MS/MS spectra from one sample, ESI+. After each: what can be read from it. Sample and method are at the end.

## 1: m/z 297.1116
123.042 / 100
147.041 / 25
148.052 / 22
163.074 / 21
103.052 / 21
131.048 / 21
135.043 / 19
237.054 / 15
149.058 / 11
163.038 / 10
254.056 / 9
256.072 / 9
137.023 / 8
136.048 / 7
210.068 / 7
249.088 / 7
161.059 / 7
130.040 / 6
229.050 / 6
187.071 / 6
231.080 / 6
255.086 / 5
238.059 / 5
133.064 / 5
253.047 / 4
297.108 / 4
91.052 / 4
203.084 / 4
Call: Tentative composition C18H17O4+. RT 6.4 min.
Peaks:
  91.052 = C7H7+
  103.052 = C8H7+
  133.064 = C9H9O+
  135.043 = C8H7O2+
  137.023 = C7H5O3+
  147.041 = C9H7O2+
  149.058 = C9H9O2+
  161.059 = C10H9O2+
  163.038 = C9H7O3+
  163.074 = C10H11O2+
  187.071 = C12H11O2+
  203.084 = C16H11+ (loss of C2H6O4)
  229.050 = C13H9O4+ (loss of C5H8)
  231.080 = C17H11O+ (loss of CH6O3)
  237.054 = C15H9O3+ (loss of C3H8O)
  249.088 = C17H13O2+ (loss of CH4O2)
  253.047 = C15H9O4+ (loss of C3H8)
  297.108 = C18H17O4+ (precursor)

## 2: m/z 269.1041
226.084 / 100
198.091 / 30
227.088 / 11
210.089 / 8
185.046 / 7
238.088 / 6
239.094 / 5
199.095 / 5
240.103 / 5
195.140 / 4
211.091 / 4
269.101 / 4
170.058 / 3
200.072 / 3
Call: Likely metal adduct ion. RT 6.6 min.

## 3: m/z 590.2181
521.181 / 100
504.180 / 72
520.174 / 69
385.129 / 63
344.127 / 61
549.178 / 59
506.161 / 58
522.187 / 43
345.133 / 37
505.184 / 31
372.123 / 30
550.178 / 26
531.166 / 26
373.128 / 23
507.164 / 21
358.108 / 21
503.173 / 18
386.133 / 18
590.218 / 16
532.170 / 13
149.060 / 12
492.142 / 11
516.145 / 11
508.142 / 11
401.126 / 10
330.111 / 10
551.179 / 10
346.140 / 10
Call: Tentative formulas, best first: C24H36N3O14+ 0.13; C29H36NO12+ 0.11. RT 6.9 min.

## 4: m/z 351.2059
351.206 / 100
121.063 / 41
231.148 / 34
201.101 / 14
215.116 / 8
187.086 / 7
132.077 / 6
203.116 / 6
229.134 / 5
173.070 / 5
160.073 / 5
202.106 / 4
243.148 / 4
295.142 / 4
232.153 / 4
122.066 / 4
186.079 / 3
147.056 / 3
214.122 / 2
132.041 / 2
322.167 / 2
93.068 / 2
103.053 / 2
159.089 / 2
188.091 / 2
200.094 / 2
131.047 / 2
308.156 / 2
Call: Likely formula C22H26N2O2 ([M+H]+, ion C22H27N2O2+). RT 7.0 min.
Peaks:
  93.068 = C7H9+
  103.053 = C8H7+
  121.063 = C8H9O+
  132.041 = C8H6NO+
  159.089 = C10H11N2+
  160.073 = C10H10NO+
  173.070 = C10H9N2O+
  187.086 = C11H11N2O+
  201.101 = C12H13N2O+
  203.116 = C12H15N2O+
  214.122 = C14H16NO+
  215.116 = C13H15N2O+
  229.134 = C14H17N2O+
  231.148 = C14H19N2O+
  243.148 = C15H19N2O+
  295.142 = C18H19N2O2+ (loss of C4H8)
  351.206 = C22H27N2O2+ (precursor)

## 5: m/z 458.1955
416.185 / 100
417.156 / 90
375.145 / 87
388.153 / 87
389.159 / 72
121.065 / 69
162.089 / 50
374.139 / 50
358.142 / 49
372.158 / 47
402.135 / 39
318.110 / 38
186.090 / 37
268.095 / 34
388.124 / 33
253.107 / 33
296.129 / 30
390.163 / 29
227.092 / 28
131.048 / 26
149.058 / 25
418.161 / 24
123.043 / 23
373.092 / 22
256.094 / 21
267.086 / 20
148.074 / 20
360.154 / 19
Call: Losses from the precursor: C2H2O to 416.185. Tentative formulas, best first: C25H32NO5S+ 0.10. RT 6.8 min.

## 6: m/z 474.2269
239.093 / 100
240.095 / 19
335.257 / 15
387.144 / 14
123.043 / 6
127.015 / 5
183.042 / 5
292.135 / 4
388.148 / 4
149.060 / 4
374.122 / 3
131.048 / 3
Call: Tentative formulas, best first: C26H36NO5S+ 0.10. RT 7.1 min.

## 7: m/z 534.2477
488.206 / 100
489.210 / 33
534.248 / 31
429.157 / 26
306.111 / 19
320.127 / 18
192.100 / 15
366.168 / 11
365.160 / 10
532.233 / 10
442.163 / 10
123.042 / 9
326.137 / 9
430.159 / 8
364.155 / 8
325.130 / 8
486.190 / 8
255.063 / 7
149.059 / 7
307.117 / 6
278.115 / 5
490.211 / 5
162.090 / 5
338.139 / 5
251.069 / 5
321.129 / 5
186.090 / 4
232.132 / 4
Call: Tentative composition C31H36NO7+. RT 6.4 min.
Peaks:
  149.059 = C9H9O2+
  162.090 = C10H12NO+
  186.090 = C12H12NO+
  192.100 = C11H14NO2+
  232.132 = C14H18NO2+
  251.069 = C16H11O3+
  255.063 = C15H11O4+
  278.115 = C18H16NO2+
  306.111 = C19H16NO3+
  320.127 = C20H18NO3+
  326.137 = C19H20NO4+
  364.155 = C22H22NO4+
  366.168 = C22H24NO4+
  486.190 = C29H28NO6+ (loss of C2H8O)
  488.206 = C29H30NO6+ (loss of C2H6O)
  534.248 = C31H36NO7+ (precursor)

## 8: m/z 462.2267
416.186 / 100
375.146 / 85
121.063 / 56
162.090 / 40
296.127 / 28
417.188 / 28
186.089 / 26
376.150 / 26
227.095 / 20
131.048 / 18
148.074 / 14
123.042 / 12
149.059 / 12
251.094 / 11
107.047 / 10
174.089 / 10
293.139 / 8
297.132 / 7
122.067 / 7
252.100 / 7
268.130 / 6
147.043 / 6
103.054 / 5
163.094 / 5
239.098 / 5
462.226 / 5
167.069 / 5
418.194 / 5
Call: Likely formula C28H31NO5 ([M+H]+, ion C28H32NO5+). RT 6.7 min.
Peaks:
  103.054 = C8H7+
  107.047 = C7H7O+
  121.063 = C8H9O+
  147.043 = C9H7O2+
  148.074 = C9H10NO+
  149.059 = C9H9O2+
  162.090 = C10H12NO+
  167.069 = C9H11O3+
  174.089 = C11H12NO+
  186.089 = C12H12NO+
  252.100 = C16H14NO2+
  268.130 = C17H18NO2+
  296.127 = C18H18NO3+
  462.226 = C28H32NO5+ (precursor)

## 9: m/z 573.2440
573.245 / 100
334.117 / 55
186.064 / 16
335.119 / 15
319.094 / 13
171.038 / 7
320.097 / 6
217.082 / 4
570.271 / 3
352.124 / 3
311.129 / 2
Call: Tentative composition C32H38NaO8+. RT 7.1 min.
Peaks:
  171.038 = C9H8NaO2+
  573.245 = C32H38NaO8+ (precursor)

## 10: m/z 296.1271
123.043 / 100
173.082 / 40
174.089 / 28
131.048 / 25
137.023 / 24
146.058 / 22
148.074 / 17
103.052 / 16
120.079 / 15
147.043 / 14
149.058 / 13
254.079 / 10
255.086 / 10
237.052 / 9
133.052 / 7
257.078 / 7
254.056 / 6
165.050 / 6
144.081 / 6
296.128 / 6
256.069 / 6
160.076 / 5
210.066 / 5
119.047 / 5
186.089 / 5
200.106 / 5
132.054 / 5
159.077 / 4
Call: Likely formula C18H17NO3 ([M+H]+, ion C18H18NO3+). RT 6.5 min.
Peaks:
  103.052 = C8H7+
  119.047 = C8H7O+
  120.079 = C8H10N+
  137.023 = C7H5O3+
  144.081 = C10H10N+
  146.058 = C9H8NO+
  147.043 = C9H7O2+
  148.074 = C9H10NO+
  149.058 = C9H9O2+
  159.077 = C11H11O+
  160.076 = C10H10NO+
  174.089 = C11H12NO+
  186.089 = C12H12NO+
  200.106 = C13H14NO+ (loss of C5H4O2)
  237.052 = C15H9O3+ (loss of C3H9N)
  254.079 = C15H12NO3+ (loss of C3H6)
  296.128 = C18H18NO3+ (precursor)

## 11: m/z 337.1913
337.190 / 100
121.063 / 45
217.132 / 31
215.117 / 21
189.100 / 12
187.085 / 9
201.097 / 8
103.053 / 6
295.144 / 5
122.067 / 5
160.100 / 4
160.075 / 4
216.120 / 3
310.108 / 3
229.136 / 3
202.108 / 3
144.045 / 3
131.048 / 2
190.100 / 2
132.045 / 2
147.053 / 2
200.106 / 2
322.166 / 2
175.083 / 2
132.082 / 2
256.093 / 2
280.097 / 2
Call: Tentative composition C21H25N2O2+. RT 6.7 min.
Peaks:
  103.053 = C8H7+
  121.063 = C8H9O+
  147.053 = C8H7N2O+
  160.075 = C10H10NO+
  175.083 = C10H11N2O+
  187.085 = C11H11N2O+
  189.100 = C11H13N2O+
  200.106 = C13H14NO+
  215.117 = C13H15N2O+
  217.132 = C13H17N2O+
  295.144 = C18H19N2O2+ (loss of C3H6)
  337.190 = C21H25N2O2+ (precursor)

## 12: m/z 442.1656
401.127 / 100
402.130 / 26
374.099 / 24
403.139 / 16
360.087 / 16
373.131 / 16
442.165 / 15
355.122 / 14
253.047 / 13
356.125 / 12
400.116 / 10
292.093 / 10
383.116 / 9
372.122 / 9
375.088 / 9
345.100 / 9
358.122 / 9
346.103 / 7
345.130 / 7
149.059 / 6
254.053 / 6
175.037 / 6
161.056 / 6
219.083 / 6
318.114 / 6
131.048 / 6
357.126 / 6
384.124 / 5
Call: Losses from the precursor: C5H8 to 374.099. Tentative formulas, best first: C24H28NO5S+ 0.26. RT 6.8 min.

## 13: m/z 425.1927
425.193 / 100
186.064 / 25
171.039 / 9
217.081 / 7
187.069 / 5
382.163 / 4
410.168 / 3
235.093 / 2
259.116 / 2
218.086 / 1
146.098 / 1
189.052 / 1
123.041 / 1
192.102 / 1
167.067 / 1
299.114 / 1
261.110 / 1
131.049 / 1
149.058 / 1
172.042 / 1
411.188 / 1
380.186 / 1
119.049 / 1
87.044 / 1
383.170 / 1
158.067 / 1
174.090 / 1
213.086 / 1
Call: Likely formula C23H30O6 ([M+Na]+, ion C23H30NaO6+). Class: Benzene and substituted derivatives. RT 6.5 min.
Peaks:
  171.039 = C9H8NaO2+
  217.081 = C11H14NaO3+
  259.116 = C12H19O6+
  425.193 = C23H30NaO6+ (precursor)
Structure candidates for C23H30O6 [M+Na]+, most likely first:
  CC=Cc1ccc(OC(C)C(OC)c2cc(OC)c(OC)c(OC)c2)c(OC)c1 (in silico): 0.13
  C=CCc1cc(OC)c(OC(C)Cc2cc(OC)c(OC)c(OC)c2)c(OC)c1: 0.08
  none of these: 0.79

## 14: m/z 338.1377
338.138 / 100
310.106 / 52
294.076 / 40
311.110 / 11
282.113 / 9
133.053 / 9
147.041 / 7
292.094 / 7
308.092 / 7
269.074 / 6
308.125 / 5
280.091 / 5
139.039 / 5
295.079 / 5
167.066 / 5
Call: Tentative composition C20H20NO4+. RT 6.7 min.
Peaks:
  139.039 = C7H7O3+
  147.041 = C9H7O2+
  280.091 = C17H14NO3+ (loss of C3H6O)
  292.094 = C18H14NO3+ (loss of C2H6O)
  294.076 = C17H12NO4+ (loss of C3H8)
  308.092 = C18H14NO4+ (loss of C2H6)
  308.125 = C19H18NO3+ (loss of CH2O)
  310.106 = C18H16NO4+ (loss of C2H4)
  338.138 = C20H20NO4+ (precursor)

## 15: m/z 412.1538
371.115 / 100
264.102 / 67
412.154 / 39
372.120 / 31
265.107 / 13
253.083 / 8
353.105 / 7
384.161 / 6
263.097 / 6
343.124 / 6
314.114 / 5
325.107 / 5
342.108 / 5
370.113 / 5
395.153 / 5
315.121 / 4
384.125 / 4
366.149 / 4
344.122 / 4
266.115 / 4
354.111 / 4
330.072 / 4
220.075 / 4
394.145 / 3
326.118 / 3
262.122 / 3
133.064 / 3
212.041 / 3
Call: Tentative formulas, best first: C23H26NO4S+ 0.44. RT 6.8 min.

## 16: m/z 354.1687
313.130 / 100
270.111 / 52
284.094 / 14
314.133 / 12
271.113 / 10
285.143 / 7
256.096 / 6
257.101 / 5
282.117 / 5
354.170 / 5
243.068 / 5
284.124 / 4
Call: Tentative composition C21H24NO4+. RT 7.1 min.
Peaks:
  256.096 = C15H14NO3+ (loss of C6H10O)
  270.111 = C16H16NO3+ (loss of C5H8O)
  284.124 = C17H18NO3+ (loss of C4H6O)
  285.143 = C18H21O3+ (loss of C3H3NO)
  354.170 = C21H24NO4+ (precursor)

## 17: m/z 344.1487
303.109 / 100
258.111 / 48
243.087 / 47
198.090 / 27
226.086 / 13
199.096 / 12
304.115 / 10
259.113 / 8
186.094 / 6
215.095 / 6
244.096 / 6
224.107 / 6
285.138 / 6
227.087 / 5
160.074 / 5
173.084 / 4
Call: Losses from the precursor: C6H10O4 to 198.090. Tentative formulas, best first: C16H26NO5S+ 0.18. RT 6.7 min.

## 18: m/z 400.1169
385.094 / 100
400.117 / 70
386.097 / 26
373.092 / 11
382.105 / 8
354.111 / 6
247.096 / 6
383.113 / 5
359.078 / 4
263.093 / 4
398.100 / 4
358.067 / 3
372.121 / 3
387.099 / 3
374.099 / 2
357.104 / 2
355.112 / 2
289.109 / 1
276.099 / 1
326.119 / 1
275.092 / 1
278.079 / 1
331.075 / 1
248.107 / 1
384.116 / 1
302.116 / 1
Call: Tentative formulas, best first: C24H18NO5+ 0.61; C21H19FNO6+ 0.20; C16H22N3O7S+ 0.19. Assuming C24H18NO5+: fragments: 382.105 C24H16NO4+, 354.111 C23H16NO3+. RT 6.6 min.

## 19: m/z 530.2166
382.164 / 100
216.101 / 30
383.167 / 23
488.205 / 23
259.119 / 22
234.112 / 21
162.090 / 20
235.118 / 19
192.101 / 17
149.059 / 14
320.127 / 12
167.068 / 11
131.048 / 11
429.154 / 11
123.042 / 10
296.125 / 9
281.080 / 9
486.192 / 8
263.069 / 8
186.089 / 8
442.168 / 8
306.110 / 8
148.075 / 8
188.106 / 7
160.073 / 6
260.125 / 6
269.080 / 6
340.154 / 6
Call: Losses from the precursor: C2H2O to 488.205. Tentative formulas, best first: C31H32NO7+ 0.13. RT 6.7 min.

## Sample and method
Source given for the study: food metagenome
Instrument: maXis
Material: food and beverage
Method: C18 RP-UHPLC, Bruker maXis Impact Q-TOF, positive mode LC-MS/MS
Extract: ethanol
Dataset: Global Foodomics dataset 3500
Keywords: food
MassIVE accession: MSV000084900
